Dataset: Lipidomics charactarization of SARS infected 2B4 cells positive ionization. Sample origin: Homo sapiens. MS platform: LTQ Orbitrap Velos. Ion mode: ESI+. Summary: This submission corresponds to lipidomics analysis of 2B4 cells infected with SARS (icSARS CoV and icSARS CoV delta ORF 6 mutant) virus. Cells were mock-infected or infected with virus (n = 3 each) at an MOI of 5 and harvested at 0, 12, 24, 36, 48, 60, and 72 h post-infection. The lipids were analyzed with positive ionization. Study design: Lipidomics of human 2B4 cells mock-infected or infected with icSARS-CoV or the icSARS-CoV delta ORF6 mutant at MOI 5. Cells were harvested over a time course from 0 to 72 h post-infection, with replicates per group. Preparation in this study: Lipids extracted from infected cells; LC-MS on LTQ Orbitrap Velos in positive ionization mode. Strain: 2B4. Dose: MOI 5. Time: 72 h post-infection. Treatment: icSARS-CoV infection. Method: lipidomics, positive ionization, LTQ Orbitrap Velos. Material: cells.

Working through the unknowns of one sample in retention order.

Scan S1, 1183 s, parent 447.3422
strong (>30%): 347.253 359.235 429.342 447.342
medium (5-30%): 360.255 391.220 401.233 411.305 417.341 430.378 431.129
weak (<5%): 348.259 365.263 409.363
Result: Ion formula probably C26H48NaO4+. This scan alone may not settle the call. Much of the strong signal is not assigned to this ion.

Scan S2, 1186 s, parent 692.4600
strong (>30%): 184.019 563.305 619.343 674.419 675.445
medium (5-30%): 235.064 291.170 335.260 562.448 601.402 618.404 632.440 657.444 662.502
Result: Ion formula probably C41H62N3O6+. This scan alone may not settle the call. Much of the strong signal is not assigned to this ion.

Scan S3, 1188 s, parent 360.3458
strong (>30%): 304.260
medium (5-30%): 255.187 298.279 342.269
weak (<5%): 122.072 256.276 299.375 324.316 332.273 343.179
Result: The ion is C21H46NO3+. This scan alone may not settle the call. Much of the strong signal is not assigned to this ion.

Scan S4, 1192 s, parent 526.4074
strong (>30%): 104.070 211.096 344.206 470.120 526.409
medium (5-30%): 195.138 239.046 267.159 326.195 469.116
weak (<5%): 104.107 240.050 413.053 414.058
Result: By mass alone: 104.070 C4H10NO2+. Candidate ion formulas, none certain: C30H56NO6+, score 0.25.

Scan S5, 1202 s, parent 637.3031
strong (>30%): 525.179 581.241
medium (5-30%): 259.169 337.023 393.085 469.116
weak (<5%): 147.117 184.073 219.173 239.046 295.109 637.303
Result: Tentatively CC(C)(C)c1ccc(OP2(=O)OCC3(CO2)COP(=O)(Oc2ccc(C(C)(C)C)cc2C(C)(C)C)OC3)c(C(C)(C)C)c1 (C33H50O8P2, [M+H]+). This scan alone may not settle the call. Confidence 0.60.
Candidates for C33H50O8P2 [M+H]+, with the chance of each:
60% CC(C)(C)c1ccc(OP2(=O)OCC3(CO2)COP(=O)(Oc2ccc(C(C)(C)C)cc2C(C)(C)C)OC3)c(C(C)(C)C)c1
40% none of these
Fragment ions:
637.303 C33H51O8P2+ precursor
581.241 C29H43O8P2+
525.179 C25H35O8P2+
469.116 C21H27O8P2+
393.085 C15H23O8P2+
337.023 C11H15O8P2+
259.169 C17H23O2+

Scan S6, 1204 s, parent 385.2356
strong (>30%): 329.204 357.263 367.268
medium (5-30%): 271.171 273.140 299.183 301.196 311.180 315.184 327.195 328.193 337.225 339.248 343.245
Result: Ion formula probably C24H33O4+. This scan alone may not settle the call. Much of the strong signal is not assigned to this ion.

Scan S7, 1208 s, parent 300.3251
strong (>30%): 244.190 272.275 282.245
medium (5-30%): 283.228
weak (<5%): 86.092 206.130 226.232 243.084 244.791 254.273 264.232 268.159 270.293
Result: The ion is C19H42NO+. This scan alone may not settle the call. Much of the strong signal is not assigned to this ion.

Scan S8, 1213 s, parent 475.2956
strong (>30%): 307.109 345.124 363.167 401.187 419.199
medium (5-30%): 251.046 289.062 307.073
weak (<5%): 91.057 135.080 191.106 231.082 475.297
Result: Ion formula probably C28H44O4P+. Much of the strong signal is not assigned to this ion.

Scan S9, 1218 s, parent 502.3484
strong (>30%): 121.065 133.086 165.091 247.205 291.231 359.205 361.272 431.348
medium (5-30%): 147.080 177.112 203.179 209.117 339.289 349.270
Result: No annotation.

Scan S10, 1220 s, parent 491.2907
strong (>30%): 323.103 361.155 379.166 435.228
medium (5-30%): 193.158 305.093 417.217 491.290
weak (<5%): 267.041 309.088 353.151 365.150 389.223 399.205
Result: C28H44O5P+; most likely C28H43O5P as [M+H]+. No structure assigned. Confidence 0.85.
Fragment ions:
491.290 C28H44O5P+ precursor
435.228 C24H36O5P+
417.217 C24H34O4P+
379.166 C20H28O5P+
361.155 C20H26O4P+
323.103 C16H20O5P+
305.093 C16H18O4P+
193.158 C13H21O+

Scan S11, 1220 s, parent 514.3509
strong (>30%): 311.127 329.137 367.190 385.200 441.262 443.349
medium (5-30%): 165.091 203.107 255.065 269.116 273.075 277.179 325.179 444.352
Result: C31H48NO5+; most likely C31H44O5 as [M+NH4]+. No structure assigned. Confidence 0.76.
Fragment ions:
443.349 C29H47O3+
441.262 C27H37O5+
385.200 C23H29O5+
329.137 C19H21O5+
325.179 C21H25O3+
277.179 C17H25O3+
273.075 C15H13O5+
269.116 C17H17O3+
255.065 C15H11O4+
203.107 C13H15O2+
165.091 C10H13O2+

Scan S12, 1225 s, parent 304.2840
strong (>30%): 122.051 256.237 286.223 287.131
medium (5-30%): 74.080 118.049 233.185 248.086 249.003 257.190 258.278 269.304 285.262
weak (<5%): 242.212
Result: Ion formula probably C17H38NO3+. Much of the strong signal is not assigned to this ion.

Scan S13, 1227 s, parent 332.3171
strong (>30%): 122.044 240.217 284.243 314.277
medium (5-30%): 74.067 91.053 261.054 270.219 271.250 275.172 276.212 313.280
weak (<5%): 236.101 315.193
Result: Ion formula probably C19H42NO3+. This scan alone may not settle the call.

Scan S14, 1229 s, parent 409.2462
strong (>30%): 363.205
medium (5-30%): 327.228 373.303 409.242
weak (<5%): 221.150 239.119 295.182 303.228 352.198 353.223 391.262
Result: Ion formula probably C25H33N2O3+. This scan alone may not settle the call. Confidence 0.65.
Fragment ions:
363.205 C23H27N2O2+

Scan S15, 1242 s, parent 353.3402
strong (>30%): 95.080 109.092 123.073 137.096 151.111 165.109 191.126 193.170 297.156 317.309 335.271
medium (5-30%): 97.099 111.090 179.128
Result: The ion is C23H45O2+. This scan alone may not settle the call. Much of the strong signal is not assigned to this ion.

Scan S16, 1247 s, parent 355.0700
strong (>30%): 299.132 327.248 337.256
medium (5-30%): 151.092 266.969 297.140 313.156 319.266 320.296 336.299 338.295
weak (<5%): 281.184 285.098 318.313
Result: Reads as siloxane background ion. This scan alone may not settle the call. Confidence 0.93.

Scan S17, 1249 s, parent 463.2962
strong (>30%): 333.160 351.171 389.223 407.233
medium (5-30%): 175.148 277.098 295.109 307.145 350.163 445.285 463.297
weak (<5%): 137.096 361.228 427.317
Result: Neutral losses: H2O to 445.285, C4H8 to 407.233. Candidate ion formulas, none certain: C27H44O4P+, score 0.46.

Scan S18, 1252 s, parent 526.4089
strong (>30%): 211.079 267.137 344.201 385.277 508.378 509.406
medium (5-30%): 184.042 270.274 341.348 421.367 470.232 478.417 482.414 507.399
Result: Ion formula probably C30H56NO6+. This scan alone may not settle the call.

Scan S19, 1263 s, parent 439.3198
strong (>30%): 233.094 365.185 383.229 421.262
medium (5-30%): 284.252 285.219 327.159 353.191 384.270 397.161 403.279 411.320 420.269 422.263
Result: Ion formula probably C29H43O3+. This scan alone may not settle the call. Much of the strong signal is not assigned to this ion.

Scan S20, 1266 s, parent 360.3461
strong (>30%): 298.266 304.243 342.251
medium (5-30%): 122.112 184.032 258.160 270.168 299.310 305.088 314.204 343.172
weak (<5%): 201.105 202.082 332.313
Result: Ion formula probably C21H46NO3+. This scan alone may not settle the call. Much of the strong signal is not assigned to this ion.

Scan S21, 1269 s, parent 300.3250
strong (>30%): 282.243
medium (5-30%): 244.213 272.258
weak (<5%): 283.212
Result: The ion is C19H42NO+. This scan alone may not settle the call. Much of the strong signal is not assigned to this ion.

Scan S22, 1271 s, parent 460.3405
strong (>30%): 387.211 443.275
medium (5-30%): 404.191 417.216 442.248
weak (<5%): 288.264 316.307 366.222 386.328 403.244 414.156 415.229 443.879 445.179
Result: Ion formula probably C28H46NO4+. This scan alone may not settle the call. Much of the strong signal is not assigned to this ion.

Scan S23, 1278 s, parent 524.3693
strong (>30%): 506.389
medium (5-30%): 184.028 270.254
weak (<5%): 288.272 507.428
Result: The ion is C26H55NO7P+. Much of the strong signal is not assigned to this ion.

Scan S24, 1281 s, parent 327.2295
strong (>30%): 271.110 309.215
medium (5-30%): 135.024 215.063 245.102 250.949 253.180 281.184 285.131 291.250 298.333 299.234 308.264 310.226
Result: Ion formula probably C22H31O2+. This scan alone may not settle the call.

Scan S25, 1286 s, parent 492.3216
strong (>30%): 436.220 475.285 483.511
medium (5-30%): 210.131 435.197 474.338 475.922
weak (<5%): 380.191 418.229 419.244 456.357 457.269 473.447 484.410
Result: Ion formula probably C28H47NO4P+. This ion alone may not settle the call. Much of the strong signal is not assigned to this ion.

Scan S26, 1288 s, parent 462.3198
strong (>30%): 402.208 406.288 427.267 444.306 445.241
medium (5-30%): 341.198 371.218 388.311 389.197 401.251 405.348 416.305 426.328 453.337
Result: Ion formula probably C27H44NO5+. Much of the strong signal is not assigned to this ion.

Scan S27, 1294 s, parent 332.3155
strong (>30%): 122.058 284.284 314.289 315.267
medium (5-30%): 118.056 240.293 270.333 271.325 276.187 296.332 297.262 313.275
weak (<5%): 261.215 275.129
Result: Ion formula probably C19H42NO3+. This scan alone may not settle the call. Much of the strong signal is not assigned to this ion.

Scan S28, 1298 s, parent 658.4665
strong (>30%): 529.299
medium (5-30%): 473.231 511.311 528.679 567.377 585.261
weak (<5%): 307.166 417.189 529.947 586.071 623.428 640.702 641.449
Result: Ion formula probably C39H64NO7+. This scan alone may not settle the call.

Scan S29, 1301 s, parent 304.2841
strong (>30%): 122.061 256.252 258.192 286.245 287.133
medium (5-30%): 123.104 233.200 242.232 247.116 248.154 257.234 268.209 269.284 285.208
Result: The ion is C17H38NO3+. This scan alone may not settle the call. Much of the strong signal is not assigned to this ion.
